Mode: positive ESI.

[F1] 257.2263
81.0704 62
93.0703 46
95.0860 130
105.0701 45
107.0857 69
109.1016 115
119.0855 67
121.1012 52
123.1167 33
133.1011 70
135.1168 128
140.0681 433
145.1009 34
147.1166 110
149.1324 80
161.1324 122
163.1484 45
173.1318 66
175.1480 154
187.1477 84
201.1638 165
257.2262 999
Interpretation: The ion is C19H29+. This scan alone may not settle the call. tR 5.8 min.
Fragment ions: 81.0704 C6H9+; 93.0703 C7H9+; 95.0860 C7H11+; 105.0701 C8H9+; 107.0857 C8H11+; 109.1016 C8H13+; 119.0855 C9H11+; 121.1012 C9H13+; 123.1167 C9H15+; 133.1011 C10H13+; 135.1168 C10H15+; 145.1009 C11H13+; 147.1166 C11H15+; 149.1324 C11H17+; 161.1324 C12H17+; 163.1484 C12H19+; 173.1318 C13H17+; 175.1480 C13H19+; 187.1477 C14H19+; 201.1638 C15H21+; 257.2262 C19H29+ (precursor)
Structure candidates, most likely first: Androstenol, CC12C=CCC1C1CCC3CC(O)CCC3(C)C1CC2 as [M+H-H2O]+, p=5%; C=C1CCCC2(C)C1CCC13CCC(CC12)C(C)(O)C3 as [M+H-H2O]+, p=4%; C=C1CCCC2(C)C1CC=C1C=C(C(C)C)CCC12 as [M+H]+, p=3%; other, p=88%

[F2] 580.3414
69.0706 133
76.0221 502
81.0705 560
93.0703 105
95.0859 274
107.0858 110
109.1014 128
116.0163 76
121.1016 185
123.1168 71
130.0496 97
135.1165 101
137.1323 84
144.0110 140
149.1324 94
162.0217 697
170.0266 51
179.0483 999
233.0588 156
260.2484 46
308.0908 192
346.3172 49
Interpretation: Likely formula C30H49N3O6S ([M+H]+, ion C30H50N3O6S+). Likely class: Carboxylic acids and derivatives. tR 6.1 min.
Fragment ions: 69.0706 C5H9+; 76.0221 C2H6NS+; 81.0705 C6H9+; 93.0703 C7H9+; 95.0859 C7H11+; 107.0858 C8H11+; 109.1014 C8H13+; 116.0163 C4H6NOS+; 121.1016 C9H13+; 123.1168 C9H15+; 130.0496 C5H8NO3+; 135.1165 C10H15+; 137.1323 C10H17+; 144.0110 C5H6NO2S+; 149.1324 C11H17+; 162.0217 C5H8NO3S+; 170.0266 C7H8NO2S+; 179.0483 C5H11N2O3S+; 308.0908 C10H18N3O6S+
Structure candidates for C30H49N3O6S [M+H]+, most likely first: CC(C)=CCCC(C)=CCCC(C)=CCCC(C)=CCSCC(NC(=O)CCC(N)C(=O)O)C(=O)NCC(=O)O, p=47%; CC(C)=CCCC(C)=CCCC(C)=CCCC(C)=CCNC(CCC(=O)NC(CS)C(=O)NCC(=O)O)C(=O)O, p=14%; other, p=39%

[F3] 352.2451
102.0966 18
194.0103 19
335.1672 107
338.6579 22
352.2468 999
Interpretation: The ion is C18H35NNaO4+. Another ion of the same compound would help confirm this. tR 6.5 min.

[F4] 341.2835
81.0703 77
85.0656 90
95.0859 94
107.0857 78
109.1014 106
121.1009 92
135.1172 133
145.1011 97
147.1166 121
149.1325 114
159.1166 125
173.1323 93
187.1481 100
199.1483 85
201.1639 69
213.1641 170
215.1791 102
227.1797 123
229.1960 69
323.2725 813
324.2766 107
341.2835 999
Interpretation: The ion is C24H37O+. Likely class: Steroids and steroid derivatives. tR 6.6 min.
Fragment ions: 81.0703 C6H9+; 85.0656 C5H9O+; 95.0859 C7H11+; 107.0857 C8H11+; 109.1014 C8H13+; 121.1009 C9H13+; 135.1172 C10H15+; 145.1011 C11H13+; 147.1166 C11H15+; 149.1325 C11H17+; 159.1166 C12H15+; 173.1323 C13H17+; 187.1481 C14H19+; 199.1483 C15H19+; 201.1639 C15H21+; 213.1641 C16H21+; 215.1791 C16H23+; 227.1797 C17H23+; 229.1960 C17H25+; 341.2835 C24H37O+ (precursor)
Structure candidates, most likely first: CC(CCC=O)C1CCC2C3CCC4CC(O)CCC4(C)C3=CCC12C as [M+H-H2O]+, p=4%; CC(=O)CCCC1CCC2C3CC=C4CC(O)CCC4(C)C3CCC12C as [M+H-H2O]+, p=3%; Lithocholic acid, CC(CCC(=O)O)C1CCC2C3CCC4CC(O)CCC4(C)C3CCC12C as [M+H-2H2O]+, p=3%; other, p=90%

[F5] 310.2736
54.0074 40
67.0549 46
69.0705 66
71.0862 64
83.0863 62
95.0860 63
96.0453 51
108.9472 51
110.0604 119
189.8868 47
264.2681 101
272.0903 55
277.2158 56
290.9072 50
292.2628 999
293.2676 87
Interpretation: The ion is C19H36NO2+. tR 7.0 min.

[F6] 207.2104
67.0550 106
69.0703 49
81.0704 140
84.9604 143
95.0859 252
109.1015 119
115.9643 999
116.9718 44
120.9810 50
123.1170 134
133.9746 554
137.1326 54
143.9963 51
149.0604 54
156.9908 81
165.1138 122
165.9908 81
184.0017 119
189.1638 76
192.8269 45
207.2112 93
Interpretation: The ion is C15H27+. This scan alone may not settle the call. Much of the strong signal is not assigned to this ion. tR 7.4 min.

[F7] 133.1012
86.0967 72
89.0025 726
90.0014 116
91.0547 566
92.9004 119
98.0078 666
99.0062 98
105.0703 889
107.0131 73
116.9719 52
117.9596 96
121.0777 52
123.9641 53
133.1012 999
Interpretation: The ion is C10H13+. tR 7.5 min.

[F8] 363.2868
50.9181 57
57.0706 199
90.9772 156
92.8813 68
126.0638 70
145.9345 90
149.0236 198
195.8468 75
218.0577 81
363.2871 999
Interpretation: Tentative composition C21H40NaO3+. Another ion of the same compound would help confirm this. tR 8.6 min.

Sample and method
Organism: Rattus norvegicus
Acquired on: Q Exactive
Study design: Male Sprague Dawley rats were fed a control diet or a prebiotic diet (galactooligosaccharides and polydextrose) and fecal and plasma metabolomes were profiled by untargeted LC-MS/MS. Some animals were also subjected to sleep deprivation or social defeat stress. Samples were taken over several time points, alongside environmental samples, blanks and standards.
Treatment: prebiotic diet (GOS and polydextrose)
Material: feces
Time: time point 2
Latitude and longitude as deposited: 42.06 N, 87.67 W
Strain: Sprague Dawley
Method: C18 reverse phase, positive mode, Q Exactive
Extract: methanol-water methanol-water (1:1)
Dataset: ONR Primary - Stool and Plasma
Keywords: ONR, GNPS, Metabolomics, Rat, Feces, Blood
